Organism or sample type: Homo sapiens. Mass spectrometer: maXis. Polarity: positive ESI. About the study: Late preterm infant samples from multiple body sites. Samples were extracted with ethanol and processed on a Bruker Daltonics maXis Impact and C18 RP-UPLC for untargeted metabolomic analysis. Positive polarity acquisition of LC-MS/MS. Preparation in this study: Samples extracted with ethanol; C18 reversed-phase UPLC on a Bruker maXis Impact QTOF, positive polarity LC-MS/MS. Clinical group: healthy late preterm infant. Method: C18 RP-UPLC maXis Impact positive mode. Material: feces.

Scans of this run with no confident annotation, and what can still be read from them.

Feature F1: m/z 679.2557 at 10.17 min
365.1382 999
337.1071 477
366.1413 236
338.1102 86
Candidate ion formulas, none certain: C40H39O10+ (score 0.21, explains 93%). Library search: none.

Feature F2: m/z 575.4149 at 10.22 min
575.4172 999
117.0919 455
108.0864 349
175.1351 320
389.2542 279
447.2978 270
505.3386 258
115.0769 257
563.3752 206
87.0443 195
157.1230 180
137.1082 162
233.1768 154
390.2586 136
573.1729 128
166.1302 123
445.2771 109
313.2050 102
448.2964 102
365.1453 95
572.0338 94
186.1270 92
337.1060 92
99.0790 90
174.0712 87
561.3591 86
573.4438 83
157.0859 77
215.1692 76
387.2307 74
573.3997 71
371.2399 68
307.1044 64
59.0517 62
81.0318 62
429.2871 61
Fragments with one fitting formula: 137.1082 C8H13N2+, 115.0769 C6H11O2+, 87.0443 C4H7O2+. No formula scored well. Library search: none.

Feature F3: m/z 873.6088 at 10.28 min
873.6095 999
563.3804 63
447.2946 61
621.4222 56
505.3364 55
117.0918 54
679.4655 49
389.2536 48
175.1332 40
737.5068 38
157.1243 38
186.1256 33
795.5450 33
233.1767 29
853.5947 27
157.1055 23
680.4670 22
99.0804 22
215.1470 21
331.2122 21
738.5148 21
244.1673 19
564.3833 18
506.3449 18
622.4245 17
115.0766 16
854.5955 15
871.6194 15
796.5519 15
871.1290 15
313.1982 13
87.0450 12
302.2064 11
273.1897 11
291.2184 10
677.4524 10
Fragments with one fitting formula: 157.1243 C9H17O2+, 87.0450 C4H7O2+. No formula scored well. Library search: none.

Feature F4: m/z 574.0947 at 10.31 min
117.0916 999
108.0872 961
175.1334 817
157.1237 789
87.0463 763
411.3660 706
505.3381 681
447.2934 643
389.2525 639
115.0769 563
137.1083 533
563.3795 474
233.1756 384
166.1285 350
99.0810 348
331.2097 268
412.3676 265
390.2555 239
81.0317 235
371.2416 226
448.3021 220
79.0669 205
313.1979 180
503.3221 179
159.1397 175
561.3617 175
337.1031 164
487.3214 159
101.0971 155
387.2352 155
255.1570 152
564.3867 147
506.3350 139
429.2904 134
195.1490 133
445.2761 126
Fragments with one fitting formula: 137.1083 C8H13N2+, 115.0769 C6H11O2+. No formula scored well. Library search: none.

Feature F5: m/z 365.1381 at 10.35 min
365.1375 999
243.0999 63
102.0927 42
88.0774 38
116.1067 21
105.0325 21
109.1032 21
Best ion formula, uncertain: C20H22NaO5+. A better scan would help confirm this. Confidence 0.83.
Peaks: 365.1375 precursor; 243.0999 C13H16NaO3+; 109.1032 C8H13+; 105.0325 C5H6NaO+

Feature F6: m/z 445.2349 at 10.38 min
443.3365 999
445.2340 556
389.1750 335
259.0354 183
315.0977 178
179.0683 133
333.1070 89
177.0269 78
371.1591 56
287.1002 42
Best ion formula, uncertain: C20H39NaO7P+.

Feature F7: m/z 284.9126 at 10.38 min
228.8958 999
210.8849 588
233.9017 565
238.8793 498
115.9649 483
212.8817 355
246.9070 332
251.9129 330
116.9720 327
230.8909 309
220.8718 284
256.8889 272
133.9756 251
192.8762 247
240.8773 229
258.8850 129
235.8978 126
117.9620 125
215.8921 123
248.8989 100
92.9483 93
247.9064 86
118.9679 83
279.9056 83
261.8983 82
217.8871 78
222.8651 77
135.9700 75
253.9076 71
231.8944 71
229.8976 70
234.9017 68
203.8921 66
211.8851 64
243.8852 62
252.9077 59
Reads as inorganic or metal-containing ion. Confidence 0.80.

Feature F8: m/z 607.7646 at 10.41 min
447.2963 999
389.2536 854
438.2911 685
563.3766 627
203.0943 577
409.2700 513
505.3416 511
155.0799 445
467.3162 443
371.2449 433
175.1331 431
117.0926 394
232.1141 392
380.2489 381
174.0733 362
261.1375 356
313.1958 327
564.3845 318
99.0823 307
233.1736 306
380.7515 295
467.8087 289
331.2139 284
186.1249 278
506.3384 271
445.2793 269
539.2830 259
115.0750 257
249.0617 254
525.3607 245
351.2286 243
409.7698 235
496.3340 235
Fragments with one fitting formula: 117.0926 C6H13O2+, 99.0823 C6H11O+. No formula scored well. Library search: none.

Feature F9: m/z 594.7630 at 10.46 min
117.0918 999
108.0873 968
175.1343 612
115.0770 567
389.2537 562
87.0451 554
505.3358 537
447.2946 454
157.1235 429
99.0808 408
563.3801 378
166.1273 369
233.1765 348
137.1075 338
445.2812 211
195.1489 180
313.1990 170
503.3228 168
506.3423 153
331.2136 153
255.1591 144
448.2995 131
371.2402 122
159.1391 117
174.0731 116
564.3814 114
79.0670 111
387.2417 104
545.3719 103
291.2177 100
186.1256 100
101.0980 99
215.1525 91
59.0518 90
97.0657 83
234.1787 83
Fragments with one fitting formula: 115.0770 C6H11O2+, 101.0980 C6H13O+, 87.0451 C4H7O2+. No formula scored well. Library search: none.

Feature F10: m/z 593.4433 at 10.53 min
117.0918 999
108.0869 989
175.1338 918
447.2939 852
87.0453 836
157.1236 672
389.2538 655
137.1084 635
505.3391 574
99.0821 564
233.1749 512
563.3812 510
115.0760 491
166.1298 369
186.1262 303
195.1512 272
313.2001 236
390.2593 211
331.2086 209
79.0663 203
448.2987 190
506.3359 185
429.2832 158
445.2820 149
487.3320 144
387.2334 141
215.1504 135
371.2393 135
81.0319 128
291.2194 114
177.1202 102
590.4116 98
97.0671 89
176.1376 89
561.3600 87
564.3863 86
Fragments with one fitting formula: 137.1084 C8H13N2+, 99.0821 C6H11O+, 87.0453 C4H7O2+. No formula scored well. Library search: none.

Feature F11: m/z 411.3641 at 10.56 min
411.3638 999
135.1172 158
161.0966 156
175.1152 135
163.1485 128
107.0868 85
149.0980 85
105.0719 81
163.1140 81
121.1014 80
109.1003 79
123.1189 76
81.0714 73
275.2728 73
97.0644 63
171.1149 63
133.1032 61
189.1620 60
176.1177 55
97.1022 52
Best ion formula, uncertain: C29H47O+. Confidence 0.76.
Peaks: 411.3638 precursor; 163.1485 C12H19+; 163.1140 C11H15O+; 161.0966 C11H13O+; 149.0980 C10H13O+; 135.1172 C10H15+; 133.1032 C10H13+; 123.1189 C9H15+; 121.1014 C9H13+; 107.0868 C8H11+; 105.0719 C8H9+; 97.1022 C7H13+; 97.0644 C6H9O+; 81.0714 C6H9+

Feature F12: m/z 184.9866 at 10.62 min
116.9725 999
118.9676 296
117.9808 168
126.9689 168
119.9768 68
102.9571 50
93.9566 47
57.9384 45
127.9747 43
Reads as inorganic or metal-containing ion. Confidence 0.80.

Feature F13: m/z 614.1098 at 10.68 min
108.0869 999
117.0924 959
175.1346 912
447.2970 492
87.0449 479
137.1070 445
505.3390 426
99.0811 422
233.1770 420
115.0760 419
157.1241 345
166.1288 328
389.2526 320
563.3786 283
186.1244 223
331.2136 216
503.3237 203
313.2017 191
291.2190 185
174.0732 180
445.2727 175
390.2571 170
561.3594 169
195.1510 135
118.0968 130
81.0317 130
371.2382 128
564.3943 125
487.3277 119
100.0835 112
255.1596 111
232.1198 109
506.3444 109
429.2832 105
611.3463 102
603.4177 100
Fragments with one fitting formula: 157.1241 C9H17O2+, 87.0449 C4H7O2+. No formula scored well. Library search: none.

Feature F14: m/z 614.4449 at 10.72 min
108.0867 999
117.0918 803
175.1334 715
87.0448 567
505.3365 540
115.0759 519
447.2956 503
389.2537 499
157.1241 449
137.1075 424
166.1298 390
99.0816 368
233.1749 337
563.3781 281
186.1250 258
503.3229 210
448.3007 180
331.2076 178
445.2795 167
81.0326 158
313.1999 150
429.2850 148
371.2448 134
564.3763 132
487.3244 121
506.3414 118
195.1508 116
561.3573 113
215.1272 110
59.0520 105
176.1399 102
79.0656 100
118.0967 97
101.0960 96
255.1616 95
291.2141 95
Fragments with one fitting formula: 157.1241 C9H17O2+, 87.0448 C4H7O2+. No formula scored well. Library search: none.

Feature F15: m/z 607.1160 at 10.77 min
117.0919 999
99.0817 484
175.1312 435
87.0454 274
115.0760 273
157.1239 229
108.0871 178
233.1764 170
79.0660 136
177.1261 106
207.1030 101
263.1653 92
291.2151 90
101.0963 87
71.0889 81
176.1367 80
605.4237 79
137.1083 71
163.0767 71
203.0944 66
Fragments with one fitting formula: 137.1083 C8H13N2+, 87.0454 C4H7O2+. No formula scored well. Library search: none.

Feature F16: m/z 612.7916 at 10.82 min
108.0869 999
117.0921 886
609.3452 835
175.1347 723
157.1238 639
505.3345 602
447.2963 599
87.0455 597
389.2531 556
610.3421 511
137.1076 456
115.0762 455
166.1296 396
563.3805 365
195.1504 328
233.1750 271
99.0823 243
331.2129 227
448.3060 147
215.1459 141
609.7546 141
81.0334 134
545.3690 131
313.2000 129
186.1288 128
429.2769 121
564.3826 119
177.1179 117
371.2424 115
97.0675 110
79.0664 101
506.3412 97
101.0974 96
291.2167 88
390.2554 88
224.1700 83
Fragments with one fitting formula: 99.0823 C6H11O+, 87.0455 C4H7O2+. No formula scored well. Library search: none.
